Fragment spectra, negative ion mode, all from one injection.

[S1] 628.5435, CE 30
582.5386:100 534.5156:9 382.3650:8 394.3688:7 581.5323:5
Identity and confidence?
Reads as inorganic or metal-containing ion. RT 714 s.

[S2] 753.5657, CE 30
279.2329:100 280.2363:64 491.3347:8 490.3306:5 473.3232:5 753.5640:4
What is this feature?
A weak lead: PE O-38:4, C43H80NO7P, [M-H]-. What was isolated is the M+1 isotope of that ion. RT 716 s.

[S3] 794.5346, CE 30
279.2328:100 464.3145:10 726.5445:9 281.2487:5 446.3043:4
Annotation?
Likely the lipid PE O-36:3 (C41H78NO7P, [M-H+HCOONa]-). Another ion of the same compound would help confirm this. RT 721 s.

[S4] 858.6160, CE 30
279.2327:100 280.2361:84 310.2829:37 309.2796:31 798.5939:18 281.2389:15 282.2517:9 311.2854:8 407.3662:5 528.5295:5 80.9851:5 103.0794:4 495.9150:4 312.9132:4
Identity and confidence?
Precursor loses C2H4O2 to 798.5939. Tentative composition C47H87NO10P-. What was isolated is the M+2 isotope of that ion. RT 722 s.

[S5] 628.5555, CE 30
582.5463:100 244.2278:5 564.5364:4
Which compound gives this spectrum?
Likely the lipid Cer 36:0;O3 (C36H73NO4, [M+HCOO]-). RT 723 s.

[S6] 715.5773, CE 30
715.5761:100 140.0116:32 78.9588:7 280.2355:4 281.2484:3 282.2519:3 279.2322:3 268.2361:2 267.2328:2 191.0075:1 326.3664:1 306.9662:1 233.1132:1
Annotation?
C40H80N2O6P-; most likely C40H81N2O6P as [M-H]-. No structure assigned. RT 728 s.

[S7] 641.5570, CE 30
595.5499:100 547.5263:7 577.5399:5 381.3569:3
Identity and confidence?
Precursor loses CH2O2 to 595.5499. Ion formula C38H74NO6-; adduct and structure open. What was isolated is the M+1 isotope of that ion. RT 729 s.

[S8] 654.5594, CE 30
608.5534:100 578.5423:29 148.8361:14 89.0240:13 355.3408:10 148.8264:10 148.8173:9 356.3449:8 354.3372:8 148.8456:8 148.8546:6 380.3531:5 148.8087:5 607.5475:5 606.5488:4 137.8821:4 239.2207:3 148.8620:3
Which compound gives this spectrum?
Precursor loses CH2O2 to 608.5534. Tentative composition C39H74NO6-. What was isolated is the M+2 isotope of that ion. RT 729 s.

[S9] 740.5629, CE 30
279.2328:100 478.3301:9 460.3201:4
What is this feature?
Assigned ions: 478.3301 C24H49NO6P-, 279.2328 C18H31O2-. Tentative composition C42H79NO7P-. RT 734 s.

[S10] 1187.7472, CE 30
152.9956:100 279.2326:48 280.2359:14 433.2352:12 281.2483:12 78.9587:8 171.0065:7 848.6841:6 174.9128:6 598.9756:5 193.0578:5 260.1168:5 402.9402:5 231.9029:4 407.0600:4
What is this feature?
Tentative composition C63H111O16P2-. What was isolated is the M+2 isotope of that ion. RT 734 s.

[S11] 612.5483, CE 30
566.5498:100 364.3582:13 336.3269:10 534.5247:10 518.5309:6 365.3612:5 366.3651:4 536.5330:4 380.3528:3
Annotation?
Ion formula C37H72NO5-; adduct and structure open. Class: Sphingolipids. What was isolated is the M+2 isotope of that ion. RT 739 s.

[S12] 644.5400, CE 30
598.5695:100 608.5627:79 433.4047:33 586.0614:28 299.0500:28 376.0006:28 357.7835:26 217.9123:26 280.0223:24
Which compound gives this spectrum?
Reads as inorganic or metal-containing ion. This scan alone may not settle the call. RT 749 s.

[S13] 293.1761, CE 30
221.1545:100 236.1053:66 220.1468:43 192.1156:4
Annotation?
Candidate ion formulas, none certain: C17H25O4-, score 0.88. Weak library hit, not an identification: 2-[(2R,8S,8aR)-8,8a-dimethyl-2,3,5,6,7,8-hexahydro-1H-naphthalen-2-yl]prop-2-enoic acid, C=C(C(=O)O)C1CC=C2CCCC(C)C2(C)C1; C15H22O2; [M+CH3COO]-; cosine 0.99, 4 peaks. RT 749 s.

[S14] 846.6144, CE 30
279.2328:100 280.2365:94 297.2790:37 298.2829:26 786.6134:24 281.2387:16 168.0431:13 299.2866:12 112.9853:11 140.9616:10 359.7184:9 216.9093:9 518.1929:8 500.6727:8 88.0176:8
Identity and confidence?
Tentative composition C46H87NO10P-. RT 753 s.

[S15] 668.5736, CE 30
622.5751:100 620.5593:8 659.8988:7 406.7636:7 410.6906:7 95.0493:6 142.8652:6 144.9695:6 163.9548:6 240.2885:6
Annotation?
Likely the lipid Cer 39:2;O3 (C39H75NO4, [M+HCOO]-). What was isolated is the M+2 isotope of that ion. RT 754 s.

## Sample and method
Organism: Helicoverpa armigera
Mass spectrometer: Thermo Fusion Tribrid Orbitrap
This injection: material: whole larvae; medium: artificial diet; method: negative mode; treatment: artificial diet with rCanPI-7 protease inhibitor; time: early response (0.5-6 h); chromatography: Reversed phase; ACQUITY UPLC HSS T3 (100 x 2.1mm,1.8um)
Project: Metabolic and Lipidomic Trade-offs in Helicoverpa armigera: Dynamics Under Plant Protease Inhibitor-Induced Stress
